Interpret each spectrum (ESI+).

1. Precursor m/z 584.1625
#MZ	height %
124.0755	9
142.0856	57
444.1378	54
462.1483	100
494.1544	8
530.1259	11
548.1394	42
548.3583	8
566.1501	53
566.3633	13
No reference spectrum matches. No confident formula. Precursor loses H2O to 566.1501, 2 H2O to 548.1394. By mass alone: 142.0856 C7H12NO2+, 124.0755 C7H10NO+. Elutes at 6.3 min.

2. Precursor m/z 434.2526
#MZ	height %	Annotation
98.0958	91	C6H12N+
110.0959	19	C7H12N+
193.0855	6	C11H13O3+
216.1734	6	C15H22N+
287.1269	8	C17H19O4+
398.1774	4
398.2347	5
416.2402	20	C24H34NO5+ (loss of H2O)
416.3151	23
434.2504	100	precursor
Likely formula C24H35NO6 ([M+H]+, ion C24H36NO6+). This scan alone may not settle the call. Elutes at 6.2 min.
Structure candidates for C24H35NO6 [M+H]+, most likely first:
- CC1=CC2OC(=O)C(CN3CCCCC3)C2C(OC(=O)C(C)C)CC(C)(O)C=CC1=O 10%
- not listed 90%

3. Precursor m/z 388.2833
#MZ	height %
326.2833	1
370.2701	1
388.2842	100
The ion is C24H38NO3+. This scan alone may not settle the call. Elutes at 4.8 min.

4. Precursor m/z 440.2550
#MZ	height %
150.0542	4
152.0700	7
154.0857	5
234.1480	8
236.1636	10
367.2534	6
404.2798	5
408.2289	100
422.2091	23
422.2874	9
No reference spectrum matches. Ranked ion formulas (unconfirmed): C23H39NO5P+ (score 0.40, explains 57%). Precursor loses CH4O to 408.2289. By mass alone: 152.0700 C8H10NO2+. Elutes at 5.8 min.

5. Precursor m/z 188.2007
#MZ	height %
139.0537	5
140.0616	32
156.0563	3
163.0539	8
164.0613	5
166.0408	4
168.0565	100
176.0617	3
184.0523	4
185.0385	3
The ion is C11H26NO+. This scan alone may not settle the call. Elutes at 6.1 min.

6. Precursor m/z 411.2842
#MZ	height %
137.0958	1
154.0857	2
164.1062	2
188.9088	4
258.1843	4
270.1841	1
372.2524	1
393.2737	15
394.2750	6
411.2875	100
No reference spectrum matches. No confident formula. Precursor loses H2O to 393.2737. By mass alone: 164.1062 C10H14NO+, 154.0857 C8H12NO2+, 137.0958 C9H13O+. Elutes at 5.9 min.

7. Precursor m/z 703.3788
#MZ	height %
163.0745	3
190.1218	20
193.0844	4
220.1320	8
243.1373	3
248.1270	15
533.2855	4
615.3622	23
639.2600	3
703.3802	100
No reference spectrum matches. No confident formula. Elutes at 5.9 min.

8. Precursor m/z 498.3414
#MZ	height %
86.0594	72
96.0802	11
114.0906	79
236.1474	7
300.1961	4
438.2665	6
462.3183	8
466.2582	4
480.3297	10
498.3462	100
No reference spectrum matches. No confident formula. Precursor loses H2O to 480.3297, 2 H2O to 462.3183. By mass alone: 114.0906 C6H12NO+, 96.0802 C6H10N+, 86.0594 C4H8NO+. Elutes at 5.3 min.

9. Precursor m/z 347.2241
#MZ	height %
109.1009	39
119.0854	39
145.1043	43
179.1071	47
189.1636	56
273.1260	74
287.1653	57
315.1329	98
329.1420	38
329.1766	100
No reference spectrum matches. No confident formula. By mass alone: 119.0854 C9H11+, 109.1009 C8H13+. Elutes at 5.7 min.

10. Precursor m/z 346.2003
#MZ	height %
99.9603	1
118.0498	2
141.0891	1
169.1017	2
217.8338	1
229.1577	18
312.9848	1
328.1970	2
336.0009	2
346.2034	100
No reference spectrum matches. Ranked ion formulas (unconfirmed): C20H28NO4+ (score 0.23, explains 30%). By mass alone: 118.0498 C4H8NO3+. Elutes at 5.8 min.

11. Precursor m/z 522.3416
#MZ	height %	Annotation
56.0379	1
58.0363	2
58.0392	3
110.0940	12
110.1015	2
416.3143	4	C26H42NO3+
434.3245	22	C26H44NO4+ (loss of C3H4O3)
486.3205	4	C29H44NO5+ (loss of 2 H2O)
504.3301	28	C29H46NO6+ (loss of H2O)
522.3411	100	precursor
Ion formula probably C29H48NO7+. Elutes at 6.0 min.

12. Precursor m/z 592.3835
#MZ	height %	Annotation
104.1063	2	C5H14NO+
140.1063	35	C8H14NO+
182.1171	4	C10H16NO2+
184.0728	3
532.3637	7
545.7358	6
556.3658	2
573.3566	3
574.3726	11	C33H52NO7+ (loss of H2O)
592.3835	100	precursor
Ion formula probably C33H54NO8+. This scan alone may not settle the call. Elutes at 6.2 min.

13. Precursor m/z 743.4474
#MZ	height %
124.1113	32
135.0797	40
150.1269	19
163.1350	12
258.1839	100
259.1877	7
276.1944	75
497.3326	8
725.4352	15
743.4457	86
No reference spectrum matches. No confident formula. Precursor loses H2O to 725.4352. By mass alone: 150.1269 C10H16N+, 135.0797 C9H11O+, 124.1113 C8H14N+. Elutes at 5.7 min.

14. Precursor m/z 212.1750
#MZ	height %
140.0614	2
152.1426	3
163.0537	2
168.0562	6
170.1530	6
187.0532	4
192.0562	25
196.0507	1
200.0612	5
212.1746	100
Ion formula probably C11H22N3O+. This spectrum alone may not be enough to confirm it. Elutes at 4.8 min.

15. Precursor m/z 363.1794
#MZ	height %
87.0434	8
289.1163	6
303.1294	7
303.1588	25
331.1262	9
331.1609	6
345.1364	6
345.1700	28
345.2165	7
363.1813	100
Likely formula C20H26O6 ([M+H]+, ion C20H27O6+). Elutes at 5.3 min.

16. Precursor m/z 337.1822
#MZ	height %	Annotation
105.0690	1	C8H9+
125.0953	1	C8H13O+
129.0361	2	C6H9OS+
137.0413	1	C8H9S+
143.0847	2	C11H11+
145.1003	2	C11H13+
171.1158	4	C13H15+
277.1608	8	C17H25OS+ (loss of C2H4O2)
295.1711	18	C17H27O2S+ (loss of C2H2O)
337.1815	100	precursor
Ion formula probably C19H29O3S+. Elutes at 5.2 min.

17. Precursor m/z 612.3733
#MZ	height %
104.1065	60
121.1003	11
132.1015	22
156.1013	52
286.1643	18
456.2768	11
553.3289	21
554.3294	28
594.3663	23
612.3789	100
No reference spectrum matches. No confident formula. By mass alone: 156.1013 C8H14NO2+, 132.1015 C6H14NO2+, 121.1003 C9H13+, 104.1065 C5H14NO+. Often a marker: 104.1065 (choline); isomers are possible. Elutes at 6.0 min.

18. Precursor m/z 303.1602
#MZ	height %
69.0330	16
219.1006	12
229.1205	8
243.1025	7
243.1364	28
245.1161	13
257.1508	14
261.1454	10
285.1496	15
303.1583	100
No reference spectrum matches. No confident formula. Precursor loses H2O to 285.1496. By mass alone: 69.0330 C4H5O+. Elutes at 5.5 min.

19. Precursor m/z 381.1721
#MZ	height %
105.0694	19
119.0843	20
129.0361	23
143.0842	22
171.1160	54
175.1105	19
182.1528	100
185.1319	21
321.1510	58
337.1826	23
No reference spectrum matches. No confident formula. Precursor loses CO2 to 337.1826, C2H4O2 to 321.1510. By mass alone: 171.1160 C13H15+, 105.0694 C8H9+. Elutes at 5.0 min.

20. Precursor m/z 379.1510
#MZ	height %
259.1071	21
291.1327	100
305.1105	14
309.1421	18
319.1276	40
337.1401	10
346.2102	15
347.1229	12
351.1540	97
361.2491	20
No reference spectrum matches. No confident formula. Precursor loses CO to 351.1540, CH4O to 347.1229, C2H2O to 337.1401. Elutes at 5.3 min.

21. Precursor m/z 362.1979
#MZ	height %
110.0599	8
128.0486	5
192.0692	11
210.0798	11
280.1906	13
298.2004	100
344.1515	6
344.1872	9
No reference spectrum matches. Ranked ion formulas (unconfirmed): C17H32NO5S+ (score 0.08, explains 59%). By mass alone: 128.0486 C9H6N+, 110.0599 C6H8NO+. Elutes at 5.6 min.

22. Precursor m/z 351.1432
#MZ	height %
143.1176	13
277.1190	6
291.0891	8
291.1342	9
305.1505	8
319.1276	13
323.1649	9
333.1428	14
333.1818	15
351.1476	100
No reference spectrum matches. No confident formula. By mass alone: 143.1176 C7H15N2O+. Elutes at 4.9 min.

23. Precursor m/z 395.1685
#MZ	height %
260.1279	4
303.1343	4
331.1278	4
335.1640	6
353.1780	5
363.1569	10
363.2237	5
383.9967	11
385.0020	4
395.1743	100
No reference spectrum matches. No confident formula. Elutes at 5.6 min.

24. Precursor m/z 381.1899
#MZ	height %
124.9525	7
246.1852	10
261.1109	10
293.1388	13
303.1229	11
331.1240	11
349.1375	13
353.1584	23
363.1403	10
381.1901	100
Ion formula probably C20H29O7+. This scan alone may not settle the call. Elutes at 5.3 min.

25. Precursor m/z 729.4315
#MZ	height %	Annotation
124.1114	36	C8H14N+
135.0796	35	C9H11O+
150.1269	26	C10H16N+
162.1277	10	C11H16N+
163.1347	11	C11H17N+•
230.1906	7
258.1841	96	C17H24NO+
276.1947	100	C17H26NO2+
711.4307	6
729.4294	53	precursor
Ion formula probably C40H61N2O10+. Elutes at 5.2 min.

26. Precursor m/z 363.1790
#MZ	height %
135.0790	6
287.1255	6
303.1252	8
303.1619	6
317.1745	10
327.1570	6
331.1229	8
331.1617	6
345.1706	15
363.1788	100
The ion is C20H27O6+. Elutes at 5.8 min.

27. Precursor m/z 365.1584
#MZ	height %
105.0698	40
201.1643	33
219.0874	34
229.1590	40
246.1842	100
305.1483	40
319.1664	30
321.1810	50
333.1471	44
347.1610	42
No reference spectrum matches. No confident formula. By mass alone: 105.0698 C8H9+. Elutes at 5.1 min.

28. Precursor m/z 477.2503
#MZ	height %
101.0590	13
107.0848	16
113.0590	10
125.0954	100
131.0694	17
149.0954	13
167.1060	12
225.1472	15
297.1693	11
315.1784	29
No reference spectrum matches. Ranked ion formulas (unconfirmed): C23H41O8S+ (score 0.10, explains 93%). By mass alone: 167.1060 C10H15O2+, 149.0954 C10H13O+, 131.0694 C6H11O3+, 125.0954 C8H13O+, 113.0590 C6H9O2+, 107.0848 C8H11+, 101.0590 C5H9O2+. Elutes at 5.4 min.

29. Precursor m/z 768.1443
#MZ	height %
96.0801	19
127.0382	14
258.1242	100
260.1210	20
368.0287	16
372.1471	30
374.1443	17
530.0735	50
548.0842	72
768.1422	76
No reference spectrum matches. No confident formula. By mass alone: 127.0382 C6H7O3+, 96.0801 C6H10N+. Elutes at 6.3 min.

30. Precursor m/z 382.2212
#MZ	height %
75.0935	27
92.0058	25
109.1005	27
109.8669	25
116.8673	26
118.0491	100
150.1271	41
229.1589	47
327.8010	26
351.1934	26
The ion is C20H32NO6+. This scan alone may not settle the call. Elutes at 5.4 min.

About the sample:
Source given for the study: environmental samples
Instrument: LTQ Orbitrap Elite
Extract: PPL solid-phase extraction
Material: seawater dissolved organic matter
Method: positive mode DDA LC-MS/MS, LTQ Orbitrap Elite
Setting: coastal pier, diel sampling
Dataset: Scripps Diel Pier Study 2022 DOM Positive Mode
Keywords: DOM, Non-targeted LC-MS/MS, marine, diel
